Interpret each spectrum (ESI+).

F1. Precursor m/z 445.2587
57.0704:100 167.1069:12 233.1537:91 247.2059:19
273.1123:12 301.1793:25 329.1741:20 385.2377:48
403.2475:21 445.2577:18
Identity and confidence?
Best ion formula, uncertain: C26H37O6+. It comes off at 314 s.
Chance of each structure for C26H36O6 [M+H]+: 14% CC(C)(C)C(=O)OCC(=O)C1(O)CCC2C3CCC4=CC(=O)CCC4(C)C3C(=O)CC21C; 86% other
Annotated peaks: 445.2577 = C26H37O6+ (precursor); 403.2475 = C24H35O5+ (C2H2O lost); 385.2377 = C24H33O4+ (C2H4O2 lost); 329.1741 = C20H25O4+; 301.1793 = C19H25O3+; 273.1123 = C16H17O4+; 247.2059 = C17H27O+; 233.1537 = C15H21O2+; 167.1069 = C10H15O2+; 57.0704 = C4H9+

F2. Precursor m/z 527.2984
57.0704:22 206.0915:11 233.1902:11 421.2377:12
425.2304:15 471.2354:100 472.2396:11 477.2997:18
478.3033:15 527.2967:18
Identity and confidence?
Ion C29H44NaO7+, likely [M+Na]+ of C29H44O7; structure open. It comes off at 324 s.
Annotated peaks: 527.2967 = C29H44NaO7+ (precursor); 471.2354 = C25H36NaO7+ (C4H8 lost); 233.1902 = C16H25O+; 57.0704 = C4H9+

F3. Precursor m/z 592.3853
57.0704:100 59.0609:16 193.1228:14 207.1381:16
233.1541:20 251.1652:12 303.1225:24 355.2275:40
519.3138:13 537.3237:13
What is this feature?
By mass alone: 59.0609 C2H7N2+, 57.0704 C4H9+. No confident formula. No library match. It comes off at 331 s.

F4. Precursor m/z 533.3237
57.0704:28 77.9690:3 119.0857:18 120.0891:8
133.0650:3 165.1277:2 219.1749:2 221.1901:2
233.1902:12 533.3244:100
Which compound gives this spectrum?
Ion C32H46NaO5+, likely [M+Na]+ of C32H46O5; structure open. This ion alone may not settle the call. It comes off at 324 s.
Annotated peaks: 533.3244 = C32H46NaO5+ (precursor); 233.1902 = C16H25O+; 221.1901 = C15H25O+; 219.1749 = C15H23O+; 165.1277 = C11H17O+; 133.0650 = C9H9O+; 119.0857 = C9H11+; 57.0704 = C4H9+

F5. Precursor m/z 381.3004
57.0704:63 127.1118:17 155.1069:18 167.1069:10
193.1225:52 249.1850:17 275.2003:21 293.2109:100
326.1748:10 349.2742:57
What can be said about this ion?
Ion C23H41O4+, likely [M+H]+ of C23H40O4; structure open. It comes off at 319 s.
Annotated peaks: 349.2742 = C22H37O3+ (CH4O lost); 293.2109 = C18H29O3+ (C5H12O lost); 249.1850 = C16H25O2+; 193.1225 = C12H17O2+; 167.1069 = C10H15O2+; 155.1069 = C9H15O2+; 127.1118 = C8H15O+; 57.0704 = C4H9+

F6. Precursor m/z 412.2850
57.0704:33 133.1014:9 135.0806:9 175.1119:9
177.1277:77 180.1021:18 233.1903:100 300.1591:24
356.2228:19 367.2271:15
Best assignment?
Ion C26H38NO3+, likely [M+H]+ of C26H37NO3; structure open. It comes off at 338 s.
Annotated peaks: 367.2271 = C24H31O3+ (C2H7N lost); 356.2228 = C22H30NO3+ (C4H8 lost); 300.1591 = C18H22NO3+; 233.1903 = C16H25O+; 180.1021 = C10H14NO2+; 177.1277 = C12H17O+; 175.1119 = C12H15O+; 135.0806 = C9H11O+; 133.1014 = C10H13+; 57.0704 = C4H9+

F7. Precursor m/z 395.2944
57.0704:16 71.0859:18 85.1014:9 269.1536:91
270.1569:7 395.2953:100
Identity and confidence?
Best ion formula, uncertain: C27H39O2+. This ion alone may not settle the call. It comes off at 338 s.
Annotated peaks: 395.2953 = C27H39O2+ (precursor); 269.1536 = C18H21O2+; 85.1014 = C6H13+; 71.0859 = C5H11+; 57.0704 = C4H9+

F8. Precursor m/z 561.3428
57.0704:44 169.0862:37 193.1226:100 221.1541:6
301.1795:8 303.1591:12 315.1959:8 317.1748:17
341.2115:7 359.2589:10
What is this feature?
Ion C32H49O8+, likely [M+H]+ of C32H48O8; structure open. It comes off at 322 s.
Annotated peaks: 359.2589 = C23H35O3+; 341.2115 = C22H29O3+; 317.1748 = C19H25O4+; 315.1959 = C20H27O3+; 303.1591 = C18H23O4+; 301.1795 = C19H25O3+; 221.1541 = C14H21O2+; 193.1226 = C12H17O2+; 169.0862 = C9H13O3+; 57.0704 = C4H9+

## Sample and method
Source given for the study: environmental samples
Mass spectrometer: Q Exactive
Preparation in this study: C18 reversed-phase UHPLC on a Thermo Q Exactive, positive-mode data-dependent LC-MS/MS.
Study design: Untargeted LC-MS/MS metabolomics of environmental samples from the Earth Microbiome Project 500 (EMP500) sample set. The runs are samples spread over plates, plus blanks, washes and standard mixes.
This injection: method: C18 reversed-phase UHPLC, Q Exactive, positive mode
Study: EMP 500 Metabolomics
Repository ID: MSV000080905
